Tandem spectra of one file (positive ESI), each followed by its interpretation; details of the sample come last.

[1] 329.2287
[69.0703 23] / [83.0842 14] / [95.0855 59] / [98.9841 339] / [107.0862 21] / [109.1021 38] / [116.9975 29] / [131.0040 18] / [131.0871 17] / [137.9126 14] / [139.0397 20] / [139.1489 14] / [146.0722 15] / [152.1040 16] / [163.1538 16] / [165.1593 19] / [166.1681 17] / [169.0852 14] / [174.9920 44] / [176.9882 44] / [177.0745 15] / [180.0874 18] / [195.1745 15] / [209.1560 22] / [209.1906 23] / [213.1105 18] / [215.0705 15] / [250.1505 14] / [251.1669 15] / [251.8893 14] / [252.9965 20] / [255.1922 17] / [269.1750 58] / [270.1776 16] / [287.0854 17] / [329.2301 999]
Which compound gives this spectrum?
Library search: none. No formula scored well. Small ions: 95.0855 C7H11+, 69.0703 C5H9+. RT 1403 s.

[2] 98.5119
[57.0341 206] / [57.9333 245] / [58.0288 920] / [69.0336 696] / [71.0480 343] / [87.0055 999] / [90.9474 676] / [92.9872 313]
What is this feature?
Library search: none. No formula scored well. RT 1411 s.

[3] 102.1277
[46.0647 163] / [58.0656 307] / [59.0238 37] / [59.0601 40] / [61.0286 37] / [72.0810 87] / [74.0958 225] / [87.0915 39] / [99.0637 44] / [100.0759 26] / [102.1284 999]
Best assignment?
Tentatively Triethylamine, CCN(CC)CC or a related isomer (C6H15N, [M+H]+). Likely class: Organonitrogen compounds. Estimated probability 0.50. RT 1413 s.
Peak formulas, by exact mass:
- 102.1284 C6H16N+ precursor
- 74.0958 C4H12N+ (C2H4 lost)
- 72.0810 C4H10N+ (C2H6 lost)
- 58.0656 C3H8N+ (C3H8 lost)
- 46.0647 C2H8N+ (C4H8 lost)
Chance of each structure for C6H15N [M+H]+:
- Triethylamine, CCN(CC)CC 0.48
- none of these 0.52

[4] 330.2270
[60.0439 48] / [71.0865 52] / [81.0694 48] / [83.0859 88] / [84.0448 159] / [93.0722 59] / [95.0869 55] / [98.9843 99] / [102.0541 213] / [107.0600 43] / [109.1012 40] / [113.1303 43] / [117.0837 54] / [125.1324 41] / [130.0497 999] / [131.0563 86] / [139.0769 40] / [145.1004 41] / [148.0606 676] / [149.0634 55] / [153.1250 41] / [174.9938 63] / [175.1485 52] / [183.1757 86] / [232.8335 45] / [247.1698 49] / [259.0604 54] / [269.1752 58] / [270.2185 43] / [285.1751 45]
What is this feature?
Likely glutamate dodecanoic acid, CCCCCCCCCCCC(=O)NC(CCC(=O)O)C(=O)O or a close isomer (C17H31NO5, [M+H]+). Likely class: Carboxylic acids and derivatives. Estimated probability 0.86. RT 1416 s.
Peak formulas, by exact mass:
- 269.1752 C15H25O4+ (C2H7NO lost)
- 247.1698 C16H23O2+ (CH9NO3 lost)
- 175.1485 C13H19+
- 148.0606 C5H10NO4+
- 145.1004 C11H13+
- 130.0497 C5H8NO3+
- 125.1324 C9H17+
- 109.1012 C8H13+
- 102.0541 C4H8NO2+
- 84.0448 C4H6NO+
- 83.0859 C6H11+
- 81.0694 C6H9+
- 71.0865 C5H11+
- 60.0439 C2H6NO+
Chance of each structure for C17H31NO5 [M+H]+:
- glutamate dodecanoic acid, CCCCCCCCCCCC(=O)NC(CCC(=O)O)C(=O)O 0.86
- none of these 0.14

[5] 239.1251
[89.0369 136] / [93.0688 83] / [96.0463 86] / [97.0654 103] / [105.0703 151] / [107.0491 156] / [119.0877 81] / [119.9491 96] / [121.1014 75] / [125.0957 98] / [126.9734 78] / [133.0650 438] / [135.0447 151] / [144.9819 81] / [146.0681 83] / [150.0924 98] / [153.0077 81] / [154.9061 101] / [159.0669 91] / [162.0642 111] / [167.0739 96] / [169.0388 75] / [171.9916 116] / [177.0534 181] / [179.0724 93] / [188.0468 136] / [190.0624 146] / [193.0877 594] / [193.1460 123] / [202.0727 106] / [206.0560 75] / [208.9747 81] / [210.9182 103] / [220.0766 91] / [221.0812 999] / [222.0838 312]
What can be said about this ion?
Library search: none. No formula scored well. Small ions: 159.0669 C8H7N4+, 97.0654 C6H9O+. RT 1422 s.

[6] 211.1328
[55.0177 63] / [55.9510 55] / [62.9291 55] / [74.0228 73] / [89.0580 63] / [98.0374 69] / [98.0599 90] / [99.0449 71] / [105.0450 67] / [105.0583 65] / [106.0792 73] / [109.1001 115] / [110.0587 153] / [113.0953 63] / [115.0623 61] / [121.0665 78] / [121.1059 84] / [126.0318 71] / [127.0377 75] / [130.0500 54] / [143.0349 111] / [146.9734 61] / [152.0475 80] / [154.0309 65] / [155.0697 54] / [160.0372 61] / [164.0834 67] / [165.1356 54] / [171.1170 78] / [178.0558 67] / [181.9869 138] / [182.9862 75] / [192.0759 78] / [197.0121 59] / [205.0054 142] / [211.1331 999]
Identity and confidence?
Best ion formula, uncertain: C12H19O3+. A better scan would help confirm this. RT 1439 s.

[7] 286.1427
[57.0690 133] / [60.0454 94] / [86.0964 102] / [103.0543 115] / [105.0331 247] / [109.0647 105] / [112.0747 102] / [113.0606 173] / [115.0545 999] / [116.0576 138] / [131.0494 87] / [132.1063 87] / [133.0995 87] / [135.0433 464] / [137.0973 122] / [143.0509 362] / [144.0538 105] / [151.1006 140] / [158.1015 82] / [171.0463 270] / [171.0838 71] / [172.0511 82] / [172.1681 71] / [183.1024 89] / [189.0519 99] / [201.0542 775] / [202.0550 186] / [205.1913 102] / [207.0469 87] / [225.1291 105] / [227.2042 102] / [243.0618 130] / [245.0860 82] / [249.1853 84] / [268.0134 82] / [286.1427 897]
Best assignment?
Tentatively Piperine, O=C(C=CC=Cc1ccc2c(c1)OCO2)N1CCCCC1 or a related isomer (C17H19NO3, [M+H]+). Likely class: Benzodioxoles. Estimated probability 0.67. RT 1441 s.
Peak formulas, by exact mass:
- 286.1427 C17H20NO3+ precursor
- 201.0542 C12H9O3+ (C5H11N lost)
- 183.1024 C10H15O3+
- 135.0433 C8H7O2+
- 131.0494 C9H7O+
- 115.0545 C9H7+
- 113.0606 C6H9O2+
- 109.0647 C7H9O+
- 105.0331 C7H5O+
- 103.0543 C8H7+
- 86.0964 C5H12N+
- 60.0454 C2H6NO+
- 57.0690 C4H9+
Chance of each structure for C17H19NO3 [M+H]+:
- Piperine, O=C(C=CC=Cc1ccc2c(c1)OCO2)N1CCCCC1 0.32
- none of these 0.68

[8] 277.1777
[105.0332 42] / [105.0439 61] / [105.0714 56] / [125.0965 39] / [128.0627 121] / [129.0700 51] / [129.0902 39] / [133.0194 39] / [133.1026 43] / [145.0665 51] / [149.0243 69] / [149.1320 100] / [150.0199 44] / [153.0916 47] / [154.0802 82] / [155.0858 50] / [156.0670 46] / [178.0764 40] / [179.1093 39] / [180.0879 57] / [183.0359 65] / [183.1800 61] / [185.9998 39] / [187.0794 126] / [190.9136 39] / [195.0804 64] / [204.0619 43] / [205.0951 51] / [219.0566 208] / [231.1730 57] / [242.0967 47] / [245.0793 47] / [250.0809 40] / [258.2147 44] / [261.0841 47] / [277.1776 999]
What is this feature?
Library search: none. No formula scored well. Losses from the precursor: CH2O2 to 231.1730. Small ions: 153.0916 C9H13O2+, 149.1320 C11H17+, 125.0965 C8H13O+. RT 1443 s.

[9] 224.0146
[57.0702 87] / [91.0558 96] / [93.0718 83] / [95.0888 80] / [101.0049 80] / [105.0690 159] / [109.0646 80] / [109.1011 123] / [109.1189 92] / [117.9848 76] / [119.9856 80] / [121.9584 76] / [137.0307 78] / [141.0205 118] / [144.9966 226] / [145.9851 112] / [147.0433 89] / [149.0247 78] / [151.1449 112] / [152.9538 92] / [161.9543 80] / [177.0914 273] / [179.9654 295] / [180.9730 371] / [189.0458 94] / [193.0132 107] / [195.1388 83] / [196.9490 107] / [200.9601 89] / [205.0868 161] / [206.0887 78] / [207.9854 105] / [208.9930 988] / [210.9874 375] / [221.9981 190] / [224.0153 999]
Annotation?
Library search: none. No formula scored well. RT 1445 s.

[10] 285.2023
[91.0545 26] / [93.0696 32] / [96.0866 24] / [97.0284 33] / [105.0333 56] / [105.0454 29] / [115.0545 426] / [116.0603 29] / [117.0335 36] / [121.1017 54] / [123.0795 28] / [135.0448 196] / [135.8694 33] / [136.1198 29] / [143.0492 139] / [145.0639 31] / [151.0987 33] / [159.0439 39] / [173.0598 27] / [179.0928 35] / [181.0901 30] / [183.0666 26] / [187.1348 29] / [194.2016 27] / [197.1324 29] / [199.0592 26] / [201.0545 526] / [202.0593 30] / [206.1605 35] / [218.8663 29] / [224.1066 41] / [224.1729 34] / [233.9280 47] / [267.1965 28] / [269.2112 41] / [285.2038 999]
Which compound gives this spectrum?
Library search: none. No formula scored well. RT 1456 s.

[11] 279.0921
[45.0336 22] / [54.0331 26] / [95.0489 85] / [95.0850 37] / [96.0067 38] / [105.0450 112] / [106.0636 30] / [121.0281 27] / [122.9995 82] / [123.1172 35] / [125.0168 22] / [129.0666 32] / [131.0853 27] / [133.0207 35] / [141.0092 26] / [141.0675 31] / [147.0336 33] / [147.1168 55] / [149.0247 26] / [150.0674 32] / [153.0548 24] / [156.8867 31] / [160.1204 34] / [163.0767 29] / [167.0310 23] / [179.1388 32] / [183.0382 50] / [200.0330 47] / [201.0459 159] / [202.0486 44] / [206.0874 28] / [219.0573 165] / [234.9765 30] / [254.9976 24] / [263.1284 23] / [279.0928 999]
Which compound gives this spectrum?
Composition C18H16OP+; not identified further. RT 1457 s.

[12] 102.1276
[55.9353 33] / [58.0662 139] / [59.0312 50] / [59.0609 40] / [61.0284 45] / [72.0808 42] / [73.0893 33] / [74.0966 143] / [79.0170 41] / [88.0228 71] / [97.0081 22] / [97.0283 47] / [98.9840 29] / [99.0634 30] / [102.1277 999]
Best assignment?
Composition C6H16N+; not identified further. A better scan would help confirm this. RT 1464 s.

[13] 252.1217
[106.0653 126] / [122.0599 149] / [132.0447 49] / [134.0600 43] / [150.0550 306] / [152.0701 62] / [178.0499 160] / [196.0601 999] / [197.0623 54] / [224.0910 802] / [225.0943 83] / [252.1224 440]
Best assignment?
[M+H]+ of C13H17NO4, probably CCOC(=O)c1cc(C(=O)OCC)c(C)nc1C. Likely class: Pyridines and derivatives. Estimated probability 0.70. RT 1484 s.
Peak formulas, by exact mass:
- 252.1224 C13H18NO4+ precursor
- 224.0910 C11H14NO4+ (C2H4 lost)
- 196.0601 C9H10NO4+ (C4H8 lost)
- 178.0499 C9H8NO3+ (C4H10O lost)
- 152.0701 C8H10NO2+
- 150.0550 C8H8NO2+
- 134.0600 C8H8NO+
- 132.0447 C8H6NO+
- 122.0599 C7H8NO+
- 106.0653 C7H8N+
Chance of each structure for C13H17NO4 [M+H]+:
- CCOC(=O)c1cc(C(=O)OCC)c(C)nc1C 0.70
- diethyl 2-ethylpyridine-3,5-dicarboxylate, CCOC(=O)c1cnc(CC)c(C(=O)OCC)c1 0.08
- none of these 0.22

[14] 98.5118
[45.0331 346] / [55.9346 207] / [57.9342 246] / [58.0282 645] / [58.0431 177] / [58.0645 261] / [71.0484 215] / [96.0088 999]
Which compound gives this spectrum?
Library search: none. No formula scored well. RT 1489 s.

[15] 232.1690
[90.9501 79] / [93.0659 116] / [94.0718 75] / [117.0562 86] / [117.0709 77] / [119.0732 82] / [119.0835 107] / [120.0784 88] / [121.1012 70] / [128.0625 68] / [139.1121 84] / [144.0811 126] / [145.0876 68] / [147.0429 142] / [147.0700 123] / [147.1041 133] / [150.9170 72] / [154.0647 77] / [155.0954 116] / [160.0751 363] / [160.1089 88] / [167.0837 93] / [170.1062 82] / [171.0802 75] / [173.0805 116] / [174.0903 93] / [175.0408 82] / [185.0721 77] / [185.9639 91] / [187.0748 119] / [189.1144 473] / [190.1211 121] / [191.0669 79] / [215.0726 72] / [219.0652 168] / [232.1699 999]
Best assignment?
Composition C15H22NO+; not identified further. RT 1492 s.

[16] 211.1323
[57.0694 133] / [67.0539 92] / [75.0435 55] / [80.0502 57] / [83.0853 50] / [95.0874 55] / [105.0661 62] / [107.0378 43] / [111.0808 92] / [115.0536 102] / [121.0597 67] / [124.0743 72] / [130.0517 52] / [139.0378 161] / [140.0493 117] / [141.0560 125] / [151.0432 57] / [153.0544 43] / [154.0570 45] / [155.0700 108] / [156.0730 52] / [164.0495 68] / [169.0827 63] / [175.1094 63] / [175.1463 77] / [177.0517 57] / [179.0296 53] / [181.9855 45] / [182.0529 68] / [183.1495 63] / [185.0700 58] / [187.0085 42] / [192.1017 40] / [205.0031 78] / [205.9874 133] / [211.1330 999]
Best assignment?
Best ion formula, uncertain: C12H19O3+. RT 1496 s.

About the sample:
Sample origin: Stereospermum acuminatissimum
Study design: Dereplication of iridoid-type compounds in an extract of Stereospermum acuminatissimum using GNPS molecular networking.
Data set: extraction of irridoids from stereospermum genus.
MassIVE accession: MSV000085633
